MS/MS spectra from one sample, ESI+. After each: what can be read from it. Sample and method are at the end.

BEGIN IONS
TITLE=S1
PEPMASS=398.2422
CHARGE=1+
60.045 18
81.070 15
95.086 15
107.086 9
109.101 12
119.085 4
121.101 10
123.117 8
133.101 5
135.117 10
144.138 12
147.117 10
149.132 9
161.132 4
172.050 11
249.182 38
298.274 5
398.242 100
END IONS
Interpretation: Low-mass fragments fit 161.132 C12H17+, 149.132 C11H17+, 147.117 C11H15+, 144.138 C8H18NO+, 135.117 C10H15+, 133.101 C10H13+, 123.117 C9H15+, 121.101 C9H13+, 119.085 C9H11+, 109.101 C8H13+, 107.086 C8H11+, 95.086 C7H11+, 81.070 C6H9+, 60.045 C2H6NO+. RT = 6.8 min

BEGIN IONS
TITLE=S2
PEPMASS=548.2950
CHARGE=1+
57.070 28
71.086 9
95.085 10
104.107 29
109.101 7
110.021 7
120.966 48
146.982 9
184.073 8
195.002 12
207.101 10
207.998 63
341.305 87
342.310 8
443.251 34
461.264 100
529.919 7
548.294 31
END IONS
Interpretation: A weak lead: LPS 18:0, C24H48NO9P, [M+Na]+. RT = 6.8 min.
Peak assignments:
  m/z 548.294 precursor
  m/z 461.264 C21H43NaO7P+
  m/z 341.305 C21H41O3+
  m/z 207.998 C3H8NNaO6P+
  m/z 207.101 C12H15O3+
  m/z 195.002 C3H9NaO6P+
  m/z 146.982 C2H5NaO4P+
  m/z 110.021 C3H5NNaO2+
  m/z 109.101 C8H13+
  m/z 104.107 C5H14NO+
  m/z 95.085 C7H11+
  m/z 71.086 C5H11+
  m/z 57.070 C4H9+

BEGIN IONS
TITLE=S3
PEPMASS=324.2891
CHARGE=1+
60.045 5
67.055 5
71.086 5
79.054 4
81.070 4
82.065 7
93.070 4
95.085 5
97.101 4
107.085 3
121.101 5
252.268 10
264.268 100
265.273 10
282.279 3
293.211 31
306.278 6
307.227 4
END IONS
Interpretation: A weak lead: Cer 20:1;O2, C20H39NO3, [M+H-H2O]+. RT = 6.8 min.
Peak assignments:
  m/z 306.278 C20H36NO+
  m/z 264.268 C18H34N+
  m/z 252.268 C17H34N+
  m/z 121.101 C9H13+
  m/z 97.101 C7H13+
  m/z 95.085 C7H11+
  m/z 82.065 C5H8N+
  m/z 81.070 C6H9+
  m/z 71.086 C5H11+
  m/z 67.055 C5H7+
  m/z 60.045 C2H6NO+

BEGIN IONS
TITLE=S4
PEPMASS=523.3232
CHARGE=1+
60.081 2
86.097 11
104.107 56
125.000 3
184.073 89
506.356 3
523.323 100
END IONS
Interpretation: Low-mass fragments fit 104.107 C5H14NO+, 86.097 C5H12N+. RT = 6.8 min

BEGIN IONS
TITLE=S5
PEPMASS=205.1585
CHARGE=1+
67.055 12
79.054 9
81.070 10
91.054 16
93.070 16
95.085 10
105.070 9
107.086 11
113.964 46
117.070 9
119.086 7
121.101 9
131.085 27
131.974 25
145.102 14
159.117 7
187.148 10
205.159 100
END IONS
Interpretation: Composition C14H21O+; not identified further. RT = 6.8 min.
Peak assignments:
  m/z 205.159 precursor
  m/z 187.148 C14H19+
  m/z 159.117 C12H15+
  m/z 145.102 C11H13+
  m/z 131.085 C10H11+
  m/z 121.101 C9H13+
  m/z 119.086 C9H11+
  m/z 117.070 C9H9+
  m/z 107.086 C8H11+
  m/z 105.070 C8H9+
  m/z 95.085 C7H11+
  m/z 93.070 C7H9+
  m/z 91.054 C7H7+
  m/z 81.070 C6H9+
  m/z 79.054 C6H7+
  m/z 67.055 C5H7+

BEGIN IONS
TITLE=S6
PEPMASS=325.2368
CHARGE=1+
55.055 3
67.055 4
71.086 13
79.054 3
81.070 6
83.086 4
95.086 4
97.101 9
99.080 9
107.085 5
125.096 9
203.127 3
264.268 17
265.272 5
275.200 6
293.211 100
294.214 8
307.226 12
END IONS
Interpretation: A weak lead: FA 18:3;O2 methyl ester, C19H32O4, [M+H]+. RT = 6.8 min.
Peak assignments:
  m/z 307.226 C19H31O3+
  m/z 293.211 C18H29O3+
  m/z 275.200 C18H27O2+
  m/z 125.096 C8H13O+
  m/z 107.085 C8H11+
  m/z 99.080 C6H11O+
  m/z 97.101 C7H13+
  m/z 95.086 C7H11+
  m/z 81.070 C6H9+
  m/z 71.086 C5H11+
  m/z 67.055 C5H7+

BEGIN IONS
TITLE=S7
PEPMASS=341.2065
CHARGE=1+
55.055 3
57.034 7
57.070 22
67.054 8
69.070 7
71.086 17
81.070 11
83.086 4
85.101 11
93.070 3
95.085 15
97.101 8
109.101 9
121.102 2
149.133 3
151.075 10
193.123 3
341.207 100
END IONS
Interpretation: Low-mass fragments fit 149.133 C11H17+, 121.102 C9H13+, 109.101 C8H13+, 97.101 C7H13+, 95.085 C7H11+, 93.070 C7H9+, 85.101 C6H13+, 83.086 C6H11+, 81.070 C6H9+, 71.086 C5H11+, 69.070 C5H9+, 67.054 C5H7+, 57.070 C4H9+, 57.034 C3H5O+, 55.055 C4H7+. RT = 6.9 min

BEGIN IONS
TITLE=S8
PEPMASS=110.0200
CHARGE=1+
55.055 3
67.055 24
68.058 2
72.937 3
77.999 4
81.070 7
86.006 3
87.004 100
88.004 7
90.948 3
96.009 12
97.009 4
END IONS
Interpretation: Unknown. RT = 6.9 min

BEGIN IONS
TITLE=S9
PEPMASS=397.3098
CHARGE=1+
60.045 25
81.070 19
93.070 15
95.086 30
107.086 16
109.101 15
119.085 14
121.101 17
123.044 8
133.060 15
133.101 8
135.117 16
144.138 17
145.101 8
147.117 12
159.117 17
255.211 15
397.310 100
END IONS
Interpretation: [M+H-H2O]+ of C27H42O3; best candidate, uncertain: delta7-Dafachronic acid, CC(CCCC(C)C1CCC2C3=CCC4CC(=O)CCC4(C)C3CCC21C)C(=O)O. RT = 6.9 min.
Peak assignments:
  m/z 397.310 precursor
  m/z 255.211 C19H27+
  m/z 159.117 C12H15+
  m/z 147.117 C11H15+
  m/z 145.101 C11H13+
  m/z 135.117 C10H15+
  m/z 133.101 C10H13+
  m/z 123.044 C7H7O2+
  m/z 121.101 C9H13+
  m/z 119.085 C9H11+
  m/z 109.101 C8H13+
  m/z 107.086 C8H11+
  m/z 95.086 C7H11+
  m/z 93.070 C7H9+
  m/z 81.070 C6H9+
Possible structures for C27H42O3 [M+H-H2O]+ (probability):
  delta7-Dafachronic acid, CC(CCCC(C)C1CCC2C3=CCC4CC(=O)CCC4(C)C3CCC21C)C(=O)O (56%)
  none of these (44%)

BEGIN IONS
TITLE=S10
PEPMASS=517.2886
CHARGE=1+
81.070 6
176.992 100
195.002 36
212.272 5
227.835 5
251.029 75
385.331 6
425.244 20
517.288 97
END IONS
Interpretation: A weak lead: LPG O-18:2, C24H47O8P, [M+Na]+. RT = 6.9 min.
Peak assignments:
  m/z 517.288 precursor
  m/z 385.331 C23H45O4+
  m/z 251.029 C6H13NaO7P+
  m/z 195.002 C3H9NaO6P+
  m/z 176.992 C3H7NaO5P+
  m/z 81.070 C6H9+

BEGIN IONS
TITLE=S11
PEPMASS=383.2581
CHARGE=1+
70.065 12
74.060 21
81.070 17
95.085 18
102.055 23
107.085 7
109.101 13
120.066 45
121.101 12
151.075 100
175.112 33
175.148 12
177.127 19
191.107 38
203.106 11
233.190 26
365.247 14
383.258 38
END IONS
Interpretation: Neutral losses: H2O to 365.247. Low-mass fragments fit 121.101 C9H13+, 120.066 C4H10NO3+, 109.101 C8H13+, 107.085 C8H11+, 102.055 C4H8NO2+, 95.085 C7H11+, 81.070 C6H9+, 74.060 C3H8NO+, 70.065 C4H8N+. RT = 6.9 min

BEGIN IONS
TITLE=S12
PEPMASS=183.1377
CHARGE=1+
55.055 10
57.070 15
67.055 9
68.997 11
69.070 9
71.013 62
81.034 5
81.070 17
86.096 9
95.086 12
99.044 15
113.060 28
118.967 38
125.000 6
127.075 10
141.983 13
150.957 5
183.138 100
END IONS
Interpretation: Neutral losses: C4H8 to 127.075. Low-mass fragments fit 127.075 C7H11O2+, 113.060 C6H9O2+, 99.044 C5H7O2+, 95.086 C7H11+, 81.070 C6H9+, 81.034 C5H5O+, 71.013 C3H3O2+, 69.070 C5H9+, 67.055 C5H7+, 57.070 C4H9+, 55.055 C4H7+. RT = 6.9 min

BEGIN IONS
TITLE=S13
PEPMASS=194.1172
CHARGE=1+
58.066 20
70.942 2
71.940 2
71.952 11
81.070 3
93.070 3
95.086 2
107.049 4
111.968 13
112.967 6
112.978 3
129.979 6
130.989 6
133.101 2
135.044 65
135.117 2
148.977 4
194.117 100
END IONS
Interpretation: C11H16NO2+; most likely C11H16NO2 as [M]+. No structure assigned. RT = 6.9 min.
Peak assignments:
  m/z 194.117 precursor
  m/z 135.044 C8H7O2+
  m/z 107.049 C7H7O+
  m/z 93.070 C7H9+
  m/z 81.070 C6H9+
  m/z 58.066 C3H8N+
Possible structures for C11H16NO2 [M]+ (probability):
  (4-carboxyphenyl)methyl-trimethylazanium, C[N+](C)(C)Cc1ccc(C(=O)O)cc1 (46%)
  none of these (54%)

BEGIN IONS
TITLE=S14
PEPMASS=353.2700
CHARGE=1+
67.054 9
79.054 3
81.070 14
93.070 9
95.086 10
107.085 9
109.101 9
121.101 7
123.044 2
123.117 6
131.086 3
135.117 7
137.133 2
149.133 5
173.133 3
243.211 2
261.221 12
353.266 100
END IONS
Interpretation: Low-mass fragments fit 149.133 C11H17+, 137.133 C10H17+, 135.117 C10H15+, 131.086 C10H11+, 123.117 C9H15+, 121.101 C9H13+, 109.101 C8H13+, 107.085 C8H11+, 95.086 C7H11+, 93.070 C7H9+, 81.070 C6H9+, 79.054 C6H7+, 67.054 C5H7+. Formula candidates: C22H33N4+ 0.25. RT = 6.9 min

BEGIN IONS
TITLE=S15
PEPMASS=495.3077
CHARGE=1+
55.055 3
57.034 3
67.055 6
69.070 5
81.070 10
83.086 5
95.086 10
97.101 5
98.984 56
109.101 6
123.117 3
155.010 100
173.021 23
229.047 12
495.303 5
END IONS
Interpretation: C24H48O8P+; most likely C24H47O8P as [M+H]+. No structure assigned. Class: Glycerophospholipids. RT = 6.9 min.
Peak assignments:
  m/z 495.303 precursor
  m/z 229.047 C6H14O7P+
  m/z 173.021 C3H10O6P+
  m/z 155.010 C3H8O5P+
  m/z 109.101 C8H13+
  m/z 98.984 H4O4P+
  m/z 97.101 C7H13+
  m/z 95.086 C7H11+
  m/z 83.086 C6H11+
  m/z 81.070 C6H9+
  m/z 69.070 C5H9+
  m/z 67.055 C5H7+

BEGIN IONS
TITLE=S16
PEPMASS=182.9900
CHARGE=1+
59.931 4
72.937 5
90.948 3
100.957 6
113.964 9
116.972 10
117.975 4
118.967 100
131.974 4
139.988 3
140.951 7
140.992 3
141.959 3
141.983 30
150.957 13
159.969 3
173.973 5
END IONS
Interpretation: Likely inorganic or metal-containing ion. RT = 6.9 min

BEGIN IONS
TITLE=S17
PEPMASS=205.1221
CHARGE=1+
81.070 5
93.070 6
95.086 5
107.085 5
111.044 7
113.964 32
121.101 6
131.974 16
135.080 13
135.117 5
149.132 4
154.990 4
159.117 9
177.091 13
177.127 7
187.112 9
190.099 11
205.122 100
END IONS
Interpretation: Composition C13H17O2+; not identified further. RT = 6.9 min.
Peak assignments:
  m/z 205.122 precursor
  m/z 190.099 C12H14O2+•
  m/z 187.112 C13H15O+
  m/z 177.127 C12H17O+
  m/z 177.091 C11H13O2+
  m/z 159.117 C12H15+
  m/z 149.132 C11H17+
  m/z 135.117 C10H15+
  m/z 135.080 C9H11O+
  m/z 121.101 C9H13+
  m/z 111.044 C6H7O2+
  m/z 107.085 C8H11+
  m/z 95.086 C7H11+
  m/z 93.070 C7H9+
  m/z 81.070 C6H9+
Possible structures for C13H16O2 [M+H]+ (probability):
  2,5,7,8-tetramethyl-2H-chromen-6-ol, Cc1c(C)c2c(c(C)c1O)C=CC(C)O2 (30%)
  2,2,5,8-tetramethylchromen-6-ol, Cc1cc(O)c(C)c2c1OC(C)(C)C=C2 (6%)
  none of these (64%)

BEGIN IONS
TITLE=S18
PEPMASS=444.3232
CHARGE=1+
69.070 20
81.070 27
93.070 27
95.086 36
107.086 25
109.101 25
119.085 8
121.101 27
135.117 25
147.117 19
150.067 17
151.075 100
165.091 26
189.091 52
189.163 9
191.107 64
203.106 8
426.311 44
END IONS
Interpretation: Formula candidates: C24H47NO4P+ 0.62; C26H42N3O3+ 0.17. If right, neutral C24H46NO4P, [M+H]+. If C24H47NO4P+: assigned ions: 189.163 C14H21+, 147.117 C11H15+, 135.117 C10H15+, 121.101 C9H13+, 119.085 C9H11+, 109.101 C8H13+, 107.086 C8H11+, 95.086 C7H11+, 93.070 C7H9+, 81.070 C6H9+, 69.070 C5H9+. RT = 7.0 min

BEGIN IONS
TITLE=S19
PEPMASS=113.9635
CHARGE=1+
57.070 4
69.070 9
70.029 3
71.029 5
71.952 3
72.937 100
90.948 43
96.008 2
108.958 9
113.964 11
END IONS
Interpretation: Reads as iron adduct ion (FeC2H4NO+). RT = 7.0 min

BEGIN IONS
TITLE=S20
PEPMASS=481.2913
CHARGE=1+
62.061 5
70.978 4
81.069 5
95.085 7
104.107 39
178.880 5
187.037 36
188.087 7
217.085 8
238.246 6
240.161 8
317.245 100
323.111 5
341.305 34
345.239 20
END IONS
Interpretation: Low-mass fragments fit 104.107 C5H14NO+, 95.085 C7H11+, 81.069 C6H9+. RT = 7.0 min

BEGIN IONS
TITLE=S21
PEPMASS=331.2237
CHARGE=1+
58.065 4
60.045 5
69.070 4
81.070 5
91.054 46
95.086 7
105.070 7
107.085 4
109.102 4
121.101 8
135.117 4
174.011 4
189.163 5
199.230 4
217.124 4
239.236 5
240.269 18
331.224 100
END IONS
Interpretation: A weak lead: FA 18:3;O methyl ester, C19H32O3, [M+Na]+. Another ion of the same compound would help confirm this. RT = 7.0 min.
Peak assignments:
  m/z 331.224 precursor
  m/z 239.236 C16H31O+
  m/z 189.163 C14H21+
  m/z 135.117 C10H15+
  m/z 121.101 C9H13+
  m/z 109.102 C8H13+
  m/z 107.085 C8H11+
  m/z 105.070 C8H9+
  m/z 95.086 C7H11+
  m/z 91.054 C7H7+
  m/z 81.070 C6H9+
  m/z 69.070 C5H9+

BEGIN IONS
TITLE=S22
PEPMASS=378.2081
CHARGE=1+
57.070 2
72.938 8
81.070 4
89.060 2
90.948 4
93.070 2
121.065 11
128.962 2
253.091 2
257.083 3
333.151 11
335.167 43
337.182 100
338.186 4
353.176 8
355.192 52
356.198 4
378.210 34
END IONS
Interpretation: Neutral losses: C2H7N to 333.151. Low-mass fragments fit 121.065 C8H9O+. RT = 7.0 min

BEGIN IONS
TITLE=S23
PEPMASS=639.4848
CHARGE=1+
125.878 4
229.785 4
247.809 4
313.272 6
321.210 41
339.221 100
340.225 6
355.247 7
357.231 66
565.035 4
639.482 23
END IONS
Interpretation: Formula candidates: C36H68N2O5P+ 0.12. RT = 7.0 min

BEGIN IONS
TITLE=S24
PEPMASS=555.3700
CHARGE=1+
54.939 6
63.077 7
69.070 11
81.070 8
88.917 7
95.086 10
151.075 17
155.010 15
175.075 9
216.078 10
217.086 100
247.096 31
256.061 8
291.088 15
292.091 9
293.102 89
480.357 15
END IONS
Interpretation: Low-mass fragments fit 95.086 C7H11+, 81.070 C6H9+, 69.070 C5H9+. RT = 7.0 min

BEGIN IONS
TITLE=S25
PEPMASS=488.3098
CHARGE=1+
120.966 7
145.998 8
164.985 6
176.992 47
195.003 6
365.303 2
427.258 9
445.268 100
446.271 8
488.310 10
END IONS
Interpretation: Likely the lipid LPE O-18:1 (C23H48NO6P, [M+Na]+). RT = 7.0 min.
Peak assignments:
  m/z 488.310 precursor
  m/z 445.268 C21H43NaO6P+
  m/z 427.258 C21H41NaO5P+
  m/z 195.003 C3H9NaO6P+
  m/z 176.992 C3H7NaO5P+
  m/z 145.998 C2H6NNaO3P+

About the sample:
Organism: Homo sapiens
Instrument: Q Exactive
Preparation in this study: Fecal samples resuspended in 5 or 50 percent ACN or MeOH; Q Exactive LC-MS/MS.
Extract: 50% acetonitrile
Material: feces
Data set: Fecal characterization test dataset
